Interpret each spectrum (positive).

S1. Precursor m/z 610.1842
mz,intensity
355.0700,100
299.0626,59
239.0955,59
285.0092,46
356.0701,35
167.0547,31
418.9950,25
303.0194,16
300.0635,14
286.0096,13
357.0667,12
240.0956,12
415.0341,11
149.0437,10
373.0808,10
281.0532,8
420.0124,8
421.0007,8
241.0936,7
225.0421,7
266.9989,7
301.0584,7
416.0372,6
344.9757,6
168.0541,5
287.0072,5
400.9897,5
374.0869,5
Reads as siloxane background ion. This scan alone may not settle the call. It comes off at 9.7 min.

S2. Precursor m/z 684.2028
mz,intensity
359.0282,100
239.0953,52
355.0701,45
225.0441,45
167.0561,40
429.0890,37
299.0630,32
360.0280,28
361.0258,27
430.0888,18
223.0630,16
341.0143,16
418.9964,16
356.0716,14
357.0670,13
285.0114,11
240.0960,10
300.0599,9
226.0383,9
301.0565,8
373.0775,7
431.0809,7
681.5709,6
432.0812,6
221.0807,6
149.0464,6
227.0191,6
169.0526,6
Reads as siloxane background ion. It comes off at 10.2 min.

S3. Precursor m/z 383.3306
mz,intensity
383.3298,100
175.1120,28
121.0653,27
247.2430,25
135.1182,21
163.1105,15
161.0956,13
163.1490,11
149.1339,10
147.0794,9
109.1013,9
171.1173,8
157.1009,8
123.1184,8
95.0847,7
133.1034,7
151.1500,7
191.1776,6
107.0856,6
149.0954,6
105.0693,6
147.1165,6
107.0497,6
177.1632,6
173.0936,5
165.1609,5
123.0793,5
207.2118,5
[M+H]+ of C27H42O; best candidate, uncertain: CC(C)CCCC(C)C1CCC2C3=CC=C4CC(=O)CCC4(C)C3CCC21C. It comes off at 9.0 min.

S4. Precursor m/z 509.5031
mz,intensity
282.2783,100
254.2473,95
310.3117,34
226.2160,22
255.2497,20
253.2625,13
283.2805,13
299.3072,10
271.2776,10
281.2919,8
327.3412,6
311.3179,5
[M+H]+ of C32H64N2O2; a weak lead is N-[2-(tetradecanoylamino)ethyl]hexadecanamide, CCCCCCCCCCCCCCCC(=O)NCCNC(=O)CCCCCCCCCCCCC or something close to it. It comes off at 9.2 min.
Ranked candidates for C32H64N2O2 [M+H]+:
N-[2-(tetradecanoylamino)ethyl]hexadecanamide, CCCCCCCCCCCCCCCC(=O)NCCNC(=O)CCCCCCCCCCCCC (0.50)
something else (0.50)
Peaks:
282.2783 = C18H36NO+
254.2473 = C16H32NO+
226.2160 = C14H28NO+

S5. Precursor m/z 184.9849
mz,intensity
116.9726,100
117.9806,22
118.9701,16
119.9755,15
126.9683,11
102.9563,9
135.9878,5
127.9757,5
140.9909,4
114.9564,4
Reads as inorganic or metal-containing ion. It comes off at 11.4 min.

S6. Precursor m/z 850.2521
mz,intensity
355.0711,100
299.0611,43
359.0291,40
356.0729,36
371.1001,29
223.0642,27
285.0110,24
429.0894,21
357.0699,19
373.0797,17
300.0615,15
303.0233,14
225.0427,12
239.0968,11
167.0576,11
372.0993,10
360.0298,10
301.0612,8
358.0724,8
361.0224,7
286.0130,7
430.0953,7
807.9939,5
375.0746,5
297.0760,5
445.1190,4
Reads as siloxane background ion. It comes off at 9.2 min.

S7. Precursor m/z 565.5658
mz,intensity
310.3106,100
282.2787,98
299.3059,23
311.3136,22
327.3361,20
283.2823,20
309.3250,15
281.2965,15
Likely N-[2-(hexadecanoylamino)ethyl]octadecanamide, CCCCCCCCCCCCCCCCCC(=O)NCCNC(=O)CCCCCCCCCCCCCCC or a close isomer (C36H72N2O2, [M+H]+). It comes off at 10.6 min.
Ranked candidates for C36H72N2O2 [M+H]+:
N-[2-(hexadecanoylamino)ethyl]octadecanamide, CCCCCCCCCCCCCCCCCC(=O)NCCNC(=O)CCCCCCCCCCCCCCC (0.73)
something else (0.27)
Peaks:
327.3361 = C20H43N2O+
310.3106 = C20H40NO+
299.3059 = C18H39N2O+
282.2787 = C18H36NO+

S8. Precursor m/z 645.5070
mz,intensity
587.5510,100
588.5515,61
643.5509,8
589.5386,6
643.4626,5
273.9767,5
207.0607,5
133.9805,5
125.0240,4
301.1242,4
Reads as inorganic or metal-containing ion. It comes off at 10.6 min.

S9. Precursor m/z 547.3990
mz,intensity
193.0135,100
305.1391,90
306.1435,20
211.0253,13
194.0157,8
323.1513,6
Ion C33H55O6+, likely [M+H]+ of C33H54O6; structure open. This ion alone may not settle the call. It comes off at 9.3 min.
Peaks:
305.1391 = C17H21O5+
193.0135 = C9H5O5+

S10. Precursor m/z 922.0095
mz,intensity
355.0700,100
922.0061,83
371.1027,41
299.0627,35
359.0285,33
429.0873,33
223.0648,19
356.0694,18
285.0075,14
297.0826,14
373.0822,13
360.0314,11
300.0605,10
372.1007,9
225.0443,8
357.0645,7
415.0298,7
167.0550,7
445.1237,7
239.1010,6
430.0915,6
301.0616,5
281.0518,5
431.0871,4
Reads as siloxane background ion. It comes off at 9.6 min.

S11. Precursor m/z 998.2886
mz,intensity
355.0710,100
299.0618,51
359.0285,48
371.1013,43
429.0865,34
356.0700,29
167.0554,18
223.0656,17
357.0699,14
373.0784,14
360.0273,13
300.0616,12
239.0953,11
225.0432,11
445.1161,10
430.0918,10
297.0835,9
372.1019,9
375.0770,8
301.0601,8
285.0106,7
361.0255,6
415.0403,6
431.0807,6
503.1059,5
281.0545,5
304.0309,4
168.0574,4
Reads as siloxane background ion. It comes off at 10.1 min.

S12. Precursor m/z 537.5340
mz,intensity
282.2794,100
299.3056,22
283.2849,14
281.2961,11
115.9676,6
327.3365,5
[M+H]+ of C34H68N2O2; a weak lead is N-[2-(hexadecanoylamino)ethyl]hexadecanamide, CCCCCCCCCCCCCCCC(=O)NCCNC(=O)CCCCCCCCCCCCCCC or something close to it. This scan alone may not settle the call. It comes off at 10.3 min.
Ranked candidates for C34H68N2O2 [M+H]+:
N-[2-(hexadecanoylamino)ethyl]hexadecanamide, CCCCCCCCCCCCCCCC(=O)NCCNC(=O)CCCCCCCCCCCCCCC (0.54)
something else (0.46)
Peaks:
327.3365 = C20H43N2O+
299.3056 = C18H39N2O+
282.2794 = C18H36NO+
281.2961 = C18H37N2+

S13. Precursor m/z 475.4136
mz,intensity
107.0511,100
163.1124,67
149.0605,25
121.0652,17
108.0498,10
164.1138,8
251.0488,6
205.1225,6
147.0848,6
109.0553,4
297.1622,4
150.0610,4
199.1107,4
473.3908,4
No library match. Formula: undetermined. Low-mass fragments fit 163.1124 C11H15O+, 121.0652 C8H9O+. It comes off at 10.0 min.

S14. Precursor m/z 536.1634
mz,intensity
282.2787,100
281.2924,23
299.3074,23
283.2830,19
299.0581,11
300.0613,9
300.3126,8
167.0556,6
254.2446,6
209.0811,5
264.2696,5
Reads as siloxane background ion. This scan alone may not settle the call. It comes off at 9.3 min.

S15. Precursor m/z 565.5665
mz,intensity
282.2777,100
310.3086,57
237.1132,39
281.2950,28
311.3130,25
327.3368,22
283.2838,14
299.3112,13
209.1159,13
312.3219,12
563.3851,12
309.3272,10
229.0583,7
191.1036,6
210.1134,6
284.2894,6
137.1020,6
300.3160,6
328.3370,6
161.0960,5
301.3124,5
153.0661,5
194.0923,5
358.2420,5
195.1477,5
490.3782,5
The ion is C36H73N2O2+. It comes off at 9.5 min.

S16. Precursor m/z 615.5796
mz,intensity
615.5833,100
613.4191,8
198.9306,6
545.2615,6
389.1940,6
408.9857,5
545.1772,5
The ion is C38H76N2NaO2+. This ion alone may not settle the call. It comes off at 11.7 min.

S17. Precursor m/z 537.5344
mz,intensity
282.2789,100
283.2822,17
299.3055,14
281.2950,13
[M+H]+ of C34H68N2O2; a weak lead is N-[2-(hexadecanoylamino)ethyl]hexadecanamide, CCCCCCCCCCCCCCCC(=O)NCCNC(=O)CCCCCCCCCCCCCCC or something close to it. It comes off at 9.8 min.
Ranked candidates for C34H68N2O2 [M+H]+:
N-[2-(hexadecanoylamino)ethyl]hexadecanamide, CCCCCCCCCCCCCCCC(=O)NCCNC(=O)CCCCCCCCCCCCCCC (0.52)
something else (0.48)
Peaks:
299.3055 = C18H39N2O+
282.2789 = C18H36NO+
281.2950 = C18H37N2+

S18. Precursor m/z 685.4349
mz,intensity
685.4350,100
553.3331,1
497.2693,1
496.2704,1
Ion formula probably C42H63NaO4P+. This ion alone may not settle the call. It comes off at 9.8 min.

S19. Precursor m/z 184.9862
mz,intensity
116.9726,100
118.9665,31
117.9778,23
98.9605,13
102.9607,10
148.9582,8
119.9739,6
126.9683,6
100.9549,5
Reads as inorganic or metal-containing ion. It comes off at 10.8 min.

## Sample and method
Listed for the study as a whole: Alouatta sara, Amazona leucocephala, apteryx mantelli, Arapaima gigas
Instrument: maXis
Method: positive ESI, C18, maXis qTOF
Order: accipitriformes
Material: gall bladder
Extract: methanol (100%)
Dataset: BileAcid - AnimalExtracts 88 positive
